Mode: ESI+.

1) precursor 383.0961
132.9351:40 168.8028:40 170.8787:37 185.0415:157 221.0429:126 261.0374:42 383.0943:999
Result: Ion formula C15H20NaO10+; adduct and structure open. This scan alone may not settle the call. RT = 0.9 min

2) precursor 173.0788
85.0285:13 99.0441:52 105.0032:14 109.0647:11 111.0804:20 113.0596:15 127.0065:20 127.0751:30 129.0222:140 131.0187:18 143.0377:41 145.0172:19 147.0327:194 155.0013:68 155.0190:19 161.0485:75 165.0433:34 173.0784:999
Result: Ion formula probably C6H14NaO4+. This ion alone may not settle the call. RT = 0.4 min

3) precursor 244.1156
86.0600:72[C4H8NO+ (C5H11NaO4 lost)] 94.0652:149[C6H8N+ (C3H11NaO5 lost)] 96.0444:44[C5H6NO+ (C4H13NaO4 lost)] 100.0757:44[C5H10NO+ (C4H9NaO4 lost)] 112.0760:46[C6H10NO+ (C3H9NaO4 lost)] 124.0757:61[C7H10NO+ (C2H9NaO4 lost)] 140.0707:234[C7H10NO2+ (C2H9NaO3 lost)] 152.0704:54[C8H10NO2+ (CH9NaO3 lost)] 152.0817:114 154.0860:50[C8H12NO2+ (CH7NaO3 lost)] 158.0805:46[C7H12NO3+ (C2H7NaO2 lost)] 168.0654:99 196.0953:45 198.0892:189 208.0969:61 226.1072:198 226.1436:72 244.1153:999[precursor]
Result: Ion formula probably C9H19NNaO5+. This ion alone may not settle the call. Confidence 0.77. RT = 0.5 min

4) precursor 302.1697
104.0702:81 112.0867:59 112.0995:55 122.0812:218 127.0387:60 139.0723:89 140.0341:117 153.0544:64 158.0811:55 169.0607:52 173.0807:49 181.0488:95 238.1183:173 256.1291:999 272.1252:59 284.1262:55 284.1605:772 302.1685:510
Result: Mass differences fit C2H6O to 256.1291. Candidate ion formulas, none certain: C13H24N3O5+ (score 0.75, explains 84%). The first would be C13H23N3O5 as [M+H]+. Under C13H24N3O5+: main product ions: 284.1605 C13H22N3O4+, 256.1291 C11H18N3O4+, 238.1183 C11H16N3O3+, 173.0807 C8H13O4+, 169.0607 C7H9N2O3+, 158.0811 C7H12NO3+, 153.0544 C8H9O3+, 140.0341 C6H6NO3+, 127.0387 C6H7O3+, 122.0812 C4H12NO3+, 112.0867 C5H10N3+, 104.0702 C4H10NO2+. RT = 0.5 min

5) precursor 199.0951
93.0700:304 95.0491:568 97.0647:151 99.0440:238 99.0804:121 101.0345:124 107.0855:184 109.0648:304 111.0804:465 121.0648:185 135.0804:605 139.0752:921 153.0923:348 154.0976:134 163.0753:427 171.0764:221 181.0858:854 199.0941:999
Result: Mass differences fit C2H4O2 to 139.0752. Fragments with one fitting formula: 171.0764 C7H11N2O3+, 121.0648 C8H9O+, 111.0804 C7H11O+, 109.0648 C7H9O+, 107.0855 C8H11+, 99.0804 C6H11O+, 99.0440 C5H7O2+, 97.0647 C6H9O+, 95.0491 C6H7O+, 93.0700 C7H9+. RT = 0.7 min

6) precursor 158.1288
84.0808:335[C5H10N+ (C2H6N2O lost)] 88.0757:48[C4H10NO+ (C3H6N2 lost)] 97.0076:89 97.0286:47 97.0649:53[C6H9O+ (CH7N3 lost)] 98.0604:116[C5H8NO+ (C2H8N2 lost)] 98.0675:111 99.0801:57[C6H11O+ (CH5N3 lost)] 100.0754:100[C5H10NO+ (C2H6N2 lost)] 106.9917:124 112.0869:999[C5H10N3+ (C2H6O lost)] 116.0706:60 125.0024:192 128.0704:531 130.0861:47 140.0696:47 140.0787:113 158.1290:214[precursor]
Result: Ion formula probably C7H16N3O+. Confidence 0.81. RT = 0.5 min

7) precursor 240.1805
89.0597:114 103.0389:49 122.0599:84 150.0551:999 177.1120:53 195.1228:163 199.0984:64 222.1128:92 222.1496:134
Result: Ion formula C10H26NO5+; adduct and structure open. This scan alone may not settle the call. RT = 0.6 min

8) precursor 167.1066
79.0543:207[C6H7+ (C4H8O2 lost)] 81.0700:347[C6H9+ (C4H6O2 lost)] 91.0542:201[C7H7+ (C3H8O2 lost)] 93.0699:367[C7H9+ (C3H6O2 lost)] 97.0648:177[C6H9O+ (C4H6O lost)] 107.0855:748[C8H11+ (C2H4O2 lost)] 109.0648:893[C7H9O+ (C3H6O lost)] 121.0647:338[C8H9O+ (C2H6O lost)] 121.1012:294[C9H13+ (CH2O2 lost)] 123.0803:238[C8H11O+ (C2H4O lost)] 125.0597:322[C7H9O2+ (C3H6 lost)] 125.0961:400 131.0854:224[C10H11+ (2 H2O lost)] 146.0593:597 149.0596:999 149.0960:564[C10H13O+ (H2O lost)] 155.0646:311 167.1065:917[precursor]
Result: Ion C10H15O2+, likely [M+H]+ of C10H14O2; structure open. Confidence 0.83. RT = 1.1 min

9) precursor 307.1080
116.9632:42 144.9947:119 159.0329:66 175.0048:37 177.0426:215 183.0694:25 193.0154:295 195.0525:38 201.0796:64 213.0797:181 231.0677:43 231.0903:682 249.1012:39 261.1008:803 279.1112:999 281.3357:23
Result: Reads as calcium adduct ion (CaC14H21NO4+). Confidence 0.72. RT = 1.0 min

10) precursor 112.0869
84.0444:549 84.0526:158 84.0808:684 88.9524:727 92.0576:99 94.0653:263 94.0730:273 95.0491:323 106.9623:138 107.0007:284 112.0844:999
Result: Ion C5H10N3+, likely [M+H]+ of C5H9N3; structure open. RT = 0.5 min

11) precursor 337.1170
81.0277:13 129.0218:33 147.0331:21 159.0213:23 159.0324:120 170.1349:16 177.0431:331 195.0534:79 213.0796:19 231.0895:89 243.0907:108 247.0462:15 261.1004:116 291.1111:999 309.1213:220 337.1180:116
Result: Likely metal adduct ion. Confidence 0.70. RT = 1.1 min

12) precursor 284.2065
89.0597:931[C4H9O2+ (C8H21NO4 lost)] 107.0699:16 132.9849:11 133.0858:670[C6H13O3+ (C6H17NO3 lost)] 151.0966:59[C6H15O4+ (C6H15NO2 lost)] 177.1122:93 195.1228:44[C8H19O5+ (C4H11NO lost)] 221.1380:12 239.1488:999[C10H23O6+ (C2H7N lost)] 273.9487:10 284.2074:15[precursor]
Result: Tentatively 3,6,9,12,15-Pentaoxaheptadecan-1-ol, CCOCCOCCOCCOCCOCCO (C12H26O6, [M+NH4]+). Confidence 0.55. RT = 0.9 min.
Ranked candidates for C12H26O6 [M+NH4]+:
3,6,9,12,15-Pentaoxaheptadecan-1-ol, CCOCCOCCOCCOCCOCCO (0.55)
none of these (0.45)

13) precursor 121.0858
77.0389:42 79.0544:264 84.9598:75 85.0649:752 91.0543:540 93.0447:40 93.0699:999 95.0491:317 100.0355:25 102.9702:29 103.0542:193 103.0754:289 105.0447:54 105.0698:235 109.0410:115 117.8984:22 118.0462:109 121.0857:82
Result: Ion formula C5H13O3+; adduct and structure open. Possibly formed in the source. RT = 1.0 min

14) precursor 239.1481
89.0597:999[C4H9O2+ (*CCOCCO)] 99.0442:42[C5H7O2+ (C5H16O4 lost)] 109.0643:26 111.0434:23 111.0801:42[C7H11O+ (C3H12O5 lost)] 119.0859:27 133.0858:352[C6H13O3+ (*CCOCCOCCO)] 137.0599:22 151.0966:24 161.0961:27 175.0754:60 177.1124:50[C8H17O4+ (*CCOCCOCCOCCO)] 179.0703:54 193.0859:48 195.1216:28 221.0796:35 221.1176:54 239.1476:62[precursor]
Result: [M+H]+ of C10H22O6, probably pentaethylene glycol, OCCOCCOCCOCCOCCO. Confidence 0.86. RT = 1.1 min.
Ranked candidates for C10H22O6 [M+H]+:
pentaethylene glycol, OCCOCCOCCOCCOCCO (0.86)
none of these (0.14)

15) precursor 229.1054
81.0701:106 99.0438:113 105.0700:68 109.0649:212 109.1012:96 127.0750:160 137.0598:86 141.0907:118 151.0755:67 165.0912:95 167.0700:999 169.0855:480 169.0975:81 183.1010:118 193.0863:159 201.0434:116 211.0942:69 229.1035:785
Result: Mass differences fit CH2O2 to 183.1010, C2H4O2 to 169.0855. Fragments with one fitting formula: 169.0975 C8H13N2O2+, 165.0912 C10H13O2+, 151.0755 C9H11O2+, 141.0907 C8H13O2+, 127.0750 C7H11O2+, 109.1012 C8H13+, 109.0649 C7H9O+, 105.0700 C8H9+, 99.0438 C5H7O2+, 81.0701 C6H9+. Candidate ion formulas, none certain: C9H18NaO5+ (score 0.15, explains 67%). RT = 0.7 min

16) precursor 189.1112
84.9598:165 86.0965:65 87.0441:999[C4H7O2+ (C5H10O2 lost)] 99.0442:380[C5H7O2+ (C4H10O2 lost)] 102.0549:117 102.9703:46 115.0390:644[C5H7O3+ (C4H10O lost)] 119.0014:48 125.0599:34 143.0705:48[C7H11O3+ (C2H6O lost)] 145.0497:65[C6H9O4+ (C3H8 lost)] 159.0329:107 161.0482:39 161.1000:105 163.0277:49 170.9967:87 171.0633:51 177.0433:75
Result: Ion C9H17O4+, likely [M+H]+ of C9H16O4; structure open. Confidence 0.78. RT = 0.5 min.
Ranked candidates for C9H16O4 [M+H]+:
Diethyl glutarate, CCOC(=O)CCCC(=O)OCC (0.18)
5-butoxy-5-oxopentanoic acid, CCCCOC(=O)CCCC(=O)O (0.04)
none of these (0.78)

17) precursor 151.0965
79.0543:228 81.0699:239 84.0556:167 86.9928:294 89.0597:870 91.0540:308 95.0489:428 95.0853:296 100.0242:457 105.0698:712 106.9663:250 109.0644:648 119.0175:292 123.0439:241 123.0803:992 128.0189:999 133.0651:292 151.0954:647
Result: Ion formula probably C6H15O4+. RT = 0.4 min

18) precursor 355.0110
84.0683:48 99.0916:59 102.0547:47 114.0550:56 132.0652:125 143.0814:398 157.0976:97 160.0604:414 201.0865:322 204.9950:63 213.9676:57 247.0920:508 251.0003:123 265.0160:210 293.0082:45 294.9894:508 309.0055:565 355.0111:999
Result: Mass differences fit CH2O2 to 309.0055, C2H4O2 to 294.9894. Fragments with one fitting formula: 143.0814 C6H11N2O2+, 132.0652 C5H10NO3+, 114.0550 C5H8NO2+, 102.0547 C4H8NO2+, 99.0916 C5H11N2+. RT = 0.5 min

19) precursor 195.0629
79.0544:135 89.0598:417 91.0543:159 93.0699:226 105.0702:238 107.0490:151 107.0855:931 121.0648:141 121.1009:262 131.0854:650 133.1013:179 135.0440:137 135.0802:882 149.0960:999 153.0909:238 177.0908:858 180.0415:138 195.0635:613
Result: Ion formula probably C8H12NaO4+. RT = 1.1 min

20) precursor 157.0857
83.0492:12 87.0441:56[C4H7O2+ (C4H6O lost)] 93.0698:20 97.0285:52[C5H5O2+ (C3H8O lost)] 97.0648:999[C6H9O+ (C2H4O2 lost)] 105.0184:11 111.0440:19 111.0804:150[C7H11O+ (CH2O2 lost)] 115.0390:14 129.0181:20 133.0495:39 139.0753:165[C8H11O2+ (H2O lost)] 157.0858:143[precursor]
Result: Ion formula C8H13O3+; adduct and structure open. This scan alone may not settle the call. Confidence 0.98. RT = 0.7 min

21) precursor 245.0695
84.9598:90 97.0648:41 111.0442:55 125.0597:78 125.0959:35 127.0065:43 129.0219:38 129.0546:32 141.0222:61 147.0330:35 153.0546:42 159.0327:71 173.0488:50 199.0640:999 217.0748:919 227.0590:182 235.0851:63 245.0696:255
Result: Likely metal adduct ion. Confidence 0.85. RT = 0.9 min

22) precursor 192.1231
86.0601:999[C4H8NO+ (C4H10O3 lost)] 87.0442:373[C4H7O2+ (C4H11NO2 lost)] 88.0477:46 89.0596:164[C4H9O2+ (C4H9NO2 lost)] 104.0422:26 104.0706:30 106.0860:26 110.0600:25 119.0490:37 146.0602:25 146.0955:27 148.0755:38 148.1121:28 149.0835:30 164.0708:22 174.0916:45 175.0965:195[C8H15O4+ (NH3 lost)] 177.0789:29
Result: Ion C8H18NO4+, likely [M+H]+ of C8H17NO4; structure open. Confidence 0.71. RT = 0.5 min.
Ranked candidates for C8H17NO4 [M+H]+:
2-(2-hydroxyethoxy)ethyl 4-aminobutanoate, NCCCC(=O)OCCOCCO (0.37)
none of these (0.63)

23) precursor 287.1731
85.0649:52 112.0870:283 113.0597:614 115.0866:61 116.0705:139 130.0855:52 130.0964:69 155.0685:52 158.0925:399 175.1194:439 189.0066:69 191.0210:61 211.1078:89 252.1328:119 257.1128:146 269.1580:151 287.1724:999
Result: Fragments with one fitting formula: 158.0925 C6H12N3O2+, 116.0705 C5H10NO2+, 115.0866 C5H11N2O+, 113.0597 C6H9O2+, 112.0870 C5H10N3+, 85.0649 C5H9O+. RT = 0.5 min

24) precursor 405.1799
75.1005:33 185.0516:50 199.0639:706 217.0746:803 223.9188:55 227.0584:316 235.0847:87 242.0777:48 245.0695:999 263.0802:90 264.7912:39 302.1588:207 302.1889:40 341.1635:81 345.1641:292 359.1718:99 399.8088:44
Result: Candidate ion formulas, none certain: C16H29N4O6S+ (score 0.23, explains 72%). RT = 0.9 min

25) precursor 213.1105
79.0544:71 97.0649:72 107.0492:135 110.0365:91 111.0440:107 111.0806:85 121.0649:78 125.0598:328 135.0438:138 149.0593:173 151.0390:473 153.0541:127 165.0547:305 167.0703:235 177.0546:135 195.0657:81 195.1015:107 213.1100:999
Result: Fragments with one fitting formula: 125.0598 C7H9O2+, 121.0649 C8H9O+, 111.0806 C7H11O+, 111.0440 C6H7O2+, 107.0492 C7H7O+, 97.0649 C6H9O+, 79.0544 C6H7+. RT = 1.0 min

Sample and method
Species named by the depositors: Homo sapiens
Mass spectrometer: Q Exactive
Extract: ethanol
Setting: house
Material: surface swab
Project: Homechem LCMS data
Tags: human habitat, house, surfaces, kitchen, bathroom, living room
